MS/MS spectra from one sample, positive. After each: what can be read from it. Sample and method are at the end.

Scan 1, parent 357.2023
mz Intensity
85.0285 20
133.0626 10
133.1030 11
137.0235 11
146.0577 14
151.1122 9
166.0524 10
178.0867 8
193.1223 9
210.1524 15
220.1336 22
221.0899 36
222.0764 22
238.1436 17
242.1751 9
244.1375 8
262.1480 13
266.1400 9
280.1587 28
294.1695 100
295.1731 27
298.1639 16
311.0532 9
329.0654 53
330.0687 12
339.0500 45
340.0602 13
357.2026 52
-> Best ion formula, uncertain: C17H29N2O6+. Retention time: 3.0 min.

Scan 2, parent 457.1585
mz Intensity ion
81.0705 1
85.0293 4 C4H5O2+
86.0970 3 C5H12N+
88.0763 2
89.0605 2 C4H9O2+
107.0866 4
121.1026 1
127.0400 2
133.1012 45 C10H13+
134.1049 7
135.0819 2
137.0963 18 C9H13O+
149.1341 4
173.1346 4
191.1432 23 C13H19O+
192.1489 3
209.1566 4
287.0587 2
299.0589 4
315.0542 1
327.0538 2
338.1993 5
339.1356 1
396.1147 5
404.0797 2
422.0926 2
430.1174 1
457.1584 100 precursor
-> Likely formula C21H26N2O8 ([M+Na]+, ion C21H26N2NaO8+). Another ion of the same compound would help confirm this. Confidence 0.81. Retention time: 2.9 min.

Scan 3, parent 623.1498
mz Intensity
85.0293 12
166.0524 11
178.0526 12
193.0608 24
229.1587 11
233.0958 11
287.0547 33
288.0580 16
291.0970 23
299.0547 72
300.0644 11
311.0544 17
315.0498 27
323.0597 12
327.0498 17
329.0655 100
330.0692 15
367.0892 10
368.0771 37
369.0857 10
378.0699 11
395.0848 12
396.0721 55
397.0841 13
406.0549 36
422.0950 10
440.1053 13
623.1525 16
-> Tentative formulas, best first: C30H27N2O13+ 0.08. Retention time: 3.2 min.

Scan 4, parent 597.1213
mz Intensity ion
85.0286 24 C4H5O2+
138.0552 19
165.0160 28 C6H6NaO4+
166.0500 93
194.0455 20
287.0602 8 C8H15O11+
299.0608 10 C9H15O11+
300.0617 9
309.0370 18 C15H10NaO6+
321.0376 21 C16H10NaO6+
333.0421 11 C10H14NaO11+
347.0222 9 C10H12NaO12+
348.0305 18 C10H13NaO12+•
349.0319 32 C17H10NaO7+
350.0405 8
351.0504 7 C19H11O7+
377.0322 13 C11H14NaO13+
395.0827 8 C14H19O13+
396.0878 11
413.0922 9
414.0974 12
432.1091 8
433.0619 14 C16H17O14+
435.0760 9
451.0638 100 C21H16NaO10+
452.0666 27
453.0796 17 C21H18NaO10+
597.1198 15 precursor
-> Likely formula C27H26O14 ([M+Na]+, ion C27H26NaO14+). Another ion of the same compound would help confirm this. Confidence 0.80. Retention time: 3.1 min.

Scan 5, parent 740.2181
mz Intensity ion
81.0708 9 C6H9+
85.0293 8 C4H5O2+
86.0609 10 C4H8NO+
95.0867 10
136.0774 12
147.0458 5
161.0233 9 C9H5O3+
165.0548 16 C9H9O3+
192.1018 21 C11H14NO2+
238.1077 15 C12H16NO4+
250.1073 100 C13H16NO4+
251.1145 12 C13H17NO4+•
299.0545 35 C16H11O6+
300.0622 8
306.2817 5
313.0384 8
315.0548 17 C9H15O12+
327.0500 20 C17H11O7+
329.0662 22 C17H13O7+
330.0729 7
395.0840 17
396.0836 5
413.0864 37 C21H17O9+
414.0991 12 C14H22O14+•
478.1138 22 C25H20NO9+
532.1249 18 C28H22NO10+
599.5145 13
600.5127 5
-> Likely formula C36H37NO16 ([M+H]+, ion C36H38NO16+). Confidence 0.75. Retention time: 3.2 min.

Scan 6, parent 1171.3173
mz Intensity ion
85.0286 18 C4H5O2+
129.0549 4 C6H9O3+
287.0545 13 C15H11O6+
299.0544 66 C16H11O6+
300.0579 12
311.0547 8 C17H11O6+
313.0694 4
315.0492 3
323.0541 8 C18H11O6+
325.0701 8 C18H13O6+
327.0493 7 C17H11O7+
329.0652 17 C17H13O7+
339.0492 5 C18H11O7+
339.0869 18 C19H15O6+
351.0505 4
353.0656 10 C19H13O7+
367.0815 28 C20H15O7+
368.0852 6
369.0598 9 C19H13O8+
385.0927 6 C20H17O8+
395.0765 79 C21H15O8+
396.0798 21
413.0869 100 C21H17O9+
414.0899 24
431.0975 85 C21H19O10+
432.1007 22
449.1080 59 C21H21O11+
450.1113 17
-> Best ion formula, uncertain: C54H59O29+. Another ion of the same compound would help confirm this. Confidence 0.84. Retention time: 2.8 min.

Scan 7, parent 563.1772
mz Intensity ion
85.0287 12 C4H5O2+
295.0599 14 C17H11O5+
307.0598 22 C18H11O5+
317.0655 100 C16H13O7+
325.0708 20 C18H13O6+
337.0706 45 C19H13O6+
349.0711 25
363.0861 14
375.0867 23
379.0811 39
380.0846 12
387.0867 21
393.0969 16
405.0970 58
406.1010 18
423.1078 41
424.1102 15
429.0963 15 C25H17O7+
441.1182 24 C23H21O9+
447.1074 35 C25H19O8+
465.1183 31 C25H21O9+
473.1227 21 C27H21O8+
483.1287 23 C25H23O10+
491.1333 20 C27H23O9+
509.1447 47 C27H25O10+
510.1477 18
527.1552 34 C27H27O11+
528.1584 15
-> Likely formula C27H30O13 ([M+H]+, ion C27H31O13+). A better scan would help confirm this. Confidence 0.89. Retention time: 2.9 min.

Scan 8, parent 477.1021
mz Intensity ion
85.0293 3
121.0761 20
165.1025 63
178.0523 3
286.0469 6
287.0573 2
299.0546 10 C16H11O6+
301.0233 3
301.0702 100 C16H13O6+
302.0735 20
317.0655 12 C16H13O7+
329.0707 3
341.0710 3
359.0821 2
-> Likely formula C22H20O12 ([M+H]+, ion C22H21O12+). Confidence 0.85. Retention time: 2.9 min.

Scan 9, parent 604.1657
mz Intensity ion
85.0285 64 C4H5O2+
117.0910 28 C6H13O2+
129.0546 18 C6H9O3+
175.1333 14 C9H19O3+
287.0591 12
299.0544 97 C16H11O6+
300.0578 21
311.0546 39 C17H11O6+
313.0744 11 C20H11NO3+•
323.0541 12 C18H11O6+
327.0499 37 C17H11O7+
329.0654 100 C17H13O7+
330.0689 19
351.0500 15 C19H11O7+
368.0768 22 C19H14NO7+
378.0624 11 C20H12NO7+
394.0935 19 C21H16NO7+
395.0853 23 C17H17NO10+•
396.0746 10
404.0775 14
405.0708 11 C18H15NO10+•
422.0873 41 C22H16NO8+
423.0920 12
440.0975 26 C22H18NO9+
441.0991 11
458.1087 40 C22H20NO10+
459.1126 11
542.1285 10 C26H24NO12+
-> Best ion formula, uncertain: C28H30NO14+. Confidence 0.78. Retention time: 3.1 min.

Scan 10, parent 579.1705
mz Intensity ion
85.0285 39 C4H5O2+
271.0595 15 C15H11O5+
283.0596 86 C16H11O5+
284.0632 17
295.0598 12 C17H11O5+
299.0545 15 C16H11O6+
300.0576 14
307.0593 15 C18H11O5+
309.0801 14
311.0550 9 C17H11O6+
313.0699 23 C17H13O6+
323.0591 10
323.0967 17 C12H19O10+
325.0694 9
337.0708 14 C19H13O6+
351.0862 35 C20H15O6+
352.0901 11
353.0718 12 C12H17O12+
379.0813 73
380.0846 21
396.0795 14
397.0917 100 C21H17O8+
398.0945 31
414.0903 15
415.1021 80 C21H19O9+
416.1058 22
432.1001 10
433.1121 21 C21H21O10+
-> Tentatively isovitexin 2''-O-rhamnoside, CC1OC(OC2C(c3c(O)cc4oc(-c5ccc(O)cc5)cc(=O)c4c3O)OC(CO)C(O)C2O)C(O)C(O)C1O or a related isomer (C27H30O14, [M+H]+). Confidence 0.70. Retention time: 3.1 min.

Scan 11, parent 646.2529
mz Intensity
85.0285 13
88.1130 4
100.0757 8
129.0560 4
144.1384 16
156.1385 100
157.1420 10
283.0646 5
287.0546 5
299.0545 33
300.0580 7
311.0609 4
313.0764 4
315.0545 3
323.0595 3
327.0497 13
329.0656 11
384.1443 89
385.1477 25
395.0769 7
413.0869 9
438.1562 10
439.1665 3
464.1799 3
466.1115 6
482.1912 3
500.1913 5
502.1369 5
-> Fragments with one fitting formula: 156.1385 C9H18NO+, 144.1384 C8H18NO+, 100.0757 C5H10NO+, 85.0285 C4H5O2+. Retention time: 2.9 min.

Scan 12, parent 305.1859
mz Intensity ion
97.0657 2 C6H9O+
132.0698 2
138.0565 2
148.0643 3
157.0781 2
158.0861 2
159.0575 1
166.0501 10 C8H8NO3+
190.0521 1
204.0655 8 C11H10NO3+
207.1160 2 C16H15+
222.0800 2
226.0650 2
227.0667 1
236.0919 11
244.1947 1
255.1494 8 C16H19N2O+
256.1566 2
261.0538 1
273.1599 6 C16H21N2O2+
274.1664 1
275.0662 8
286.0870 2
287.0840 3
287.1454 2
287.1750 27 C17H23N2O2+
288.1786 7
305.1852 100 precursor
-> Best ion formula, uncertain: C17H25N2O3+. Another ion of the same compound would help confirm this. Confidence 0.60. Retention time: 3.0 min.

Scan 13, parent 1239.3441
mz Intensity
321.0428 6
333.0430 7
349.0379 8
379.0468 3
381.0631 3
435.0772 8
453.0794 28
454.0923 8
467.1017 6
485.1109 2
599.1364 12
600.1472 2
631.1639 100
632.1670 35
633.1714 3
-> Best ion formula, uncertain: C56H64NaO30+. Much of the strong signal is not assigned to this ion. Retention time: 3.0 min.

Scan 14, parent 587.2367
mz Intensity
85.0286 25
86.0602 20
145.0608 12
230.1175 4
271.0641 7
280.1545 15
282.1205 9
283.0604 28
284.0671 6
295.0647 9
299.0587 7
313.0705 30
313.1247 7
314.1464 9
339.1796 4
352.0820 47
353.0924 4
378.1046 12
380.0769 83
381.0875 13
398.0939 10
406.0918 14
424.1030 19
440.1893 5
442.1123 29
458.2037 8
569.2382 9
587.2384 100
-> Fragments with one fitting formula: 145.0608 C5H9N2O3+, 86.0602 C4H8NO+, 85.0286 C4H5O2+. Retention time: 2.9 min.

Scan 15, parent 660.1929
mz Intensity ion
85.0285 21 C4H5O2+
140.0705 15 C7H10NO2+
152.0707 38 C8H10NO2+
170.0812 68 C8H12NO3+
287.0546 39 C15H11O6+
299.0544 84 C16H11O6+
300.0581 15
311.0542 21 C17H11O6+
313.0337 19 C16H9O7+
315.0493 39 C16H11O7+
327.0498 45 C17H11O7+
329.0652 99 C17H13O7+
330.0687 18
339.0499 39 C18H11O7+
339.0877 15 C19H15O6+
367.0816 15 C20H15O7+
370.0928 13 C19H16NO7+
395.0763 47 C21H15O8+
396.0802 13
398.0875 40 C20H16NO8+
413.0868 100 C21H17O9+
414.0903 27
452.0974 50 C23H18NO9+
453.1018 16
478.1131 31 C25H20NO9+
496.1240 14 C25H22NO10+
514.1342 34 C25H24NO11+
515.1367 12
-> Best ion formula, uncertain: C31H34NO15+. Another ion of the same compound would help confirm this. Confidence 0.77. Retention time: 3.1 min.

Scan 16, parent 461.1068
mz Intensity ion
84.0445 10
130.0500 9
299.0545 56 C16H11O6+
300.0643 11
301.0744 9
311.0545 26 C17H11O6+
313.0701 56 C17H13O6+
315.0495 16 C16H11O7+
325.0764 10
327.0547 15
329.0655 100 C17H13O7+
330.0689 23
337.0709 12 C19H13O6+
339.0554 23
339.0917 11
341.0656 16 C18H13O7+
343.0807 18 C18H15O7+
367.0811 12 C20H15O7+
369.0607 11 C19H13O8+
381.0976 17 C21H17O7+
383.0767 11 C20H15O8+
385.0567 11 C19H13O9+
395.0766 9 C21H15O8+
409.0917 31
411.0706 21 C21H15O9+
427.1024 36
429.0830 15 C21H17O10+
445.1121 10
-> Likely formula C22H20O11 ([M+H]+, ion C22H21O11+). Confidence 0.82. Retention time: 3.1 min.

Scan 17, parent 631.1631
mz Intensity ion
85.0284 5 C4H5O2+
308.0285 3
321.0367 14 C16H10NaO6+
322.0423 5
333.0367 15 C17H10NaO6+
334.0405 4
349.0318 14 C17H10NaO7+
350.0374 5
351.0473 8 C17H12NaO7+
363.0476 5 C18H12NaO7+
379.0424 6 C18H12NaO8+
381.0579 13 C18H14NaO8+
382.0617 3
395.0734 3 C19H16NaO8+
409.0510 3
435.0687 21 C21H16NaO9+
436.0729 7
449.0843 4 C22H18NaO9+
453.0793 58 C21H18NaO10+
454.0828 16
455.0847 3
467.0947 10 C22H20NaO10+
468.0978 3
485.1048 5 C22H22NaO11+
599.1370 28 C27H28NaO14+
600.1404 10
613.1501 4
631.1635 100 precursor
-> Tentatively COc1cc2oc(-c3ccc(O)c(O)c3)cc(=O)c2c(O)c1C1OC(CO)C(O)C(O)C1OC1OC(C)C(O)C(O)C1O or a related isomer (C28H32O15, [M+Na]+). Confidence 0.50. Retention time: 3.0 min.

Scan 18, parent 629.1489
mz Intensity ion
85.0294 10 C4H5O2+
151.0407 8
156.1406 7
165.0161 18 C6H6NaO4+
309.0365 14 C15H10NaO6+
321.0371 29 C16H10NaO6+
333.0370 21 C17H10NaO6+
349.0318 20 C17H10NaO7+
351.0479 52 C17H12NaO7+
352.0569 9
377.0346 8 C13H13O13+
379.0487 10 C11H16NaO13+
395.0807 8
405.0672 8 C15H17O13+
407.0450 21 C14H15O14+
439.0635 100 C20H16NaO10+
440.0677 27
449.0906 9 C15H22NaO14+
451.0638 98 C21H16NaO10+
452.0685 23
453.0848 10 C14H22NaO15+
467.0951 32 C22H20NaO10+
483.0892 43 C22H20NaO11+
484.1028 11
485.1110 8
497.1053 16 C23H22NaO11+
597.1344 10
629.1482 99 precursor
-> Likely formula C28H30O15 ([M+Na]+, ion C28H30NaO15+). Another ion of the same compound would help confirm this. Confidence 0.78. Retention time: 3.1 min.

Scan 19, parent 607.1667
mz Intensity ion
85.0285 16 C4H5O2+
299.0544 33 C16H11O6+
311.0544 15 C17H11O6+
313.0698 24 C17H13O6+
315.0492 16 C16H11O7+
327.0495 9 C17H11O7+
329.0653 100 C17H13O7+
330.0687 21
337.0703 8 C19H13O6+
339.0499 21 C18H11O7+
341.0656 10 C18H13O7+
343.0814 11 C18H15O7+
369.0608 9 C19H13O8+
381.0980 7 C21H17O7+
383.0762 8 C20H15O8+
385.0552 12 C19H13O9+
395.0762 7 C21H15O8+
401.0870 13 C20H17O9+
409.0919 17 C22H17O8+
411.0711 22 C21H15O9+
427.1024 22 C22H19O9+
429.0816 45 C21H17O10+
430.0848 13
443.0974 8 C22H19O10+
445.1126 15 C22H21O10+
461.1077 24 C22H21O11+
462.1113 7
463.1226 7 C22H23O11+
-> Likely formula C28H30O15 ([M+H]+, ion C28H31O15+). Confidence 0.85. Retention time: 3.1 min.

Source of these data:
Organism: Zea mays
Instrument: Q-Exactive
Preparation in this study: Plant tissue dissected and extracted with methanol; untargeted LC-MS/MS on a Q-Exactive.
Run details: extract: methanol; treatment: untreated control; material: corn plant tissue
Data set: Corn-Bacillus Interaction V
Keywords: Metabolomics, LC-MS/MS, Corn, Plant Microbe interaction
